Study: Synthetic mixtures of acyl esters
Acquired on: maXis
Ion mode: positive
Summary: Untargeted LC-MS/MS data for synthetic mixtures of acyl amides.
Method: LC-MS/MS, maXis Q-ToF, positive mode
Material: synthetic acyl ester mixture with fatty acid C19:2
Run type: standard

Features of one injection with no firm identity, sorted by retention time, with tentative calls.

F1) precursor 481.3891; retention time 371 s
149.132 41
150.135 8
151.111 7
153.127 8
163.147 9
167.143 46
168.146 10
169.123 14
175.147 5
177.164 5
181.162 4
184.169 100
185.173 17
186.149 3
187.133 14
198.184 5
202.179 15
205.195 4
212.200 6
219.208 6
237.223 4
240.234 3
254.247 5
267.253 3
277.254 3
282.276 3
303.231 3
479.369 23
Best ion formula, uncertain: C29H53O5+. This ion alone may not settle the call. Some main peaks are unassigned, so the spectrum may be mixed.

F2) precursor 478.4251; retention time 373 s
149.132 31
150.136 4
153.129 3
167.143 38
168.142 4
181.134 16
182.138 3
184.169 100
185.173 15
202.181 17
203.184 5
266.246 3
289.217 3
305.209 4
Likely formula C30H55NO3 ([M+H]+, ion C30H56NO3+). (p = 0.86).
Assigned peaks: 167.143 = C11H19O+; 184.169 = C11H22NO+

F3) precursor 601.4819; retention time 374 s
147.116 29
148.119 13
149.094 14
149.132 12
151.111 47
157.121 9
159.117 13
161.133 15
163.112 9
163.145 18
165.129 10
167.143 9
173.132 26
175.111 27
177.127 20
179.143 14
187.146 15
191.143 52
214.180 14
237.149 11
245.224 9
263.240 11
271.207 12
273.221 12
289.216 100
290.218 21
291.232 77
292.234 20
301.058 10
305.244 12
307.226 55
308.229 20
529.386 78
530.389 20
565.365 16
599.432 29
Best ion formula, uncertain: C38H65O5+. (p = 0.82).
Assigned peaks: 157.121 = C9H17O2+; 159.117 = C12H15+; 163.112 = C11H15O+; 167.143 = C11H19O+; 173.132 = C13H17+; 175.111 = C12H15O+; 177.127 = C12H17O+; 179.143 = C12H19O+; 191.143 = C13H19O+; 237.149 = C14H21O3+; 273.221 = C19H29O+; 289.216 = C19H29O2+; 307.226 = C19H31O3+; 529.386 = C33H53O5+

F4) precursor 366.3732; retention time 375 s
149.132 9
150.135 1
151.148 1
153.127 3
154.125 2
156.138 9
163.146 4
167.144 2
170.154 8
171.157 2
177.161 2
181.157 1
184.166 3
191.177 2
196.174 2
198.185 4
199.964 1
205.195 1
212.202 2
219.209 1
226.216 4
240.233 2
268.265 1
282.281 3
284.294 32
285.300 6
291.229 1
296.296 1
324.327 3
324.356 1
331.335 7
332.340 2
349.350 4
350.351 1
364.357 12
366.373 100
Tentatively the lipid FA 24:1 amide (C24H47NO, [M+H]+). (p = 0.58).
Assigned peaks: 151.148 = C11H19+; 156.138 = C9H18NO+; 170.154 = C10H20NO+; 198.185 = C12H24NO+; 226.216 = C14H28NO+; 284.294 = C18H38NO+; 324.327 = C21H42NO+; 331.335 = C24H43+; 366.373 = C24H48NO+ (precursor)

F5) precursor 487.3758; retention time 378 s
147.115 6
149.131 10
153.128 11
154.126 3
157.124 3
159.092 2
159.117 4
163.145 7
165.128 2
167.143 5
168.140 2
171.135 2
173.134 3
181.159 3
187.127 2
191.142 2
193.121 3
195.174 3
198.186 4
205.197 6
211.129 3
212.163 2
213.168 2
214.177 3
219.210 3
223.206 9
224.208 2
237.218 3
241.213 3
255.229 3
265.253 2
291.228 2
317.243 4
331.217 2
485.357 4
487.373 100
Best ion formula, uncertain: C29H52NaO4+. This ion alone may not settle the call. (p = 0.63).
Assigned peaks: 159.117 = C12H15+; 165.128 = C11H17O+; 167.143 = C11H19O+; 181.159 = C12H21O+; 191.142 = C13H19O+; 195.174 = C13H23O+; 211.129 = C10H20NaO3+; 219.210 = C16H27+; 237.218 = C14H30NaO+; 265.253 = C18H33O+; 317.243 = C19H34NaO2+; 487.373 = C29H52NaO4+ (precursor)

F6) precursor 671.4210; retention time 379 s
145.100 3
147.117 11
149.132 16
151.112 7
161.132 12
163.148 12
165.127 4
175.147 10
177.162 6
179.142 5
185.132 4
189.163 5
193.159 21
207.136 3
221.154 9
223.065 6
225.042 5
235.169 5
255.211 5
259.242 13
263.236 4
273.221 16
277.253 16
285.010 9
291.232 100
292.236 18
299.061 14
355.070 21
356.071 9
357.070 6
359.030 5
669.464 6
No confident formula. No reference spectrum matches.

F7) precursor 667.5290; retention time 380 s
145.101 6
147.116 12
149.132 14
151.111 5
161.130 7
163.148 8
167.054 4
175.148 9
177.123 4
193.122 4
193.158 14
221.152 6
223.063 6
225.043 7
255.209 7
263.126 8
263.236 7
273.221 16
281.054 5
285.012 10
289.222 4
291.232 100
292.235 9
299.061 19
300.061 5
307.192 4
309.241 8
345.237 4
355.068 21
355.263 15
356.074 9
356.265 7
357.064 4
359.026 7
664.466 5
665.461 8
Best ion formula, uncertain: C43H71O5+. (p = 0.83).
Assigned peaks: 193.122 = C12H17O2+; 193.158 = C13H21O+; 255.209 = C19H27+; 263.126 = C15H19O4+; 263.236 = C18H31O+; 273.221 = C19H29O+; 309.241 = C19H33O3+; 355.263 = C24H35O2+

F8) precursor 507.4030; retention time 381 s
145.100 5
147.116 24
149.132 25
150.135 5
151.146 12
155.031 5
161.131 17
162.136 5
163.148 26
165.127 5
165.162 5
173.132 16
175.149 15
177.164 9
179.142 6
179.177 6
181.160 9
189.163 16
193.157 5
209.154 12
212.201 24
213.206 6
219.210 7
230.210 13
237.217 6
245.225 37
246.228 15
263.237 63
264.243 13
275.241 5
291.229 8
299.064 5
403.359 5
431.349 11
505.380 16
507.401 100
Best ion formula, uncertain: C29H56NaO5+. This ion alone may not settle the call. (p = 0.72).
Assigned peaks: 155.031 = C5H8NaO4+; 165.127 = C11H17O+; 173.132 = C13H17+; 177.164 = C13H21+; 179.142 = C12H19O+; 189.163 = C14H21+; 219.210 = C16H27+; 245.225 = C18H29+; 263.237 = C18H31O+; 507.401 = C29H56NaO5+ (precursor)
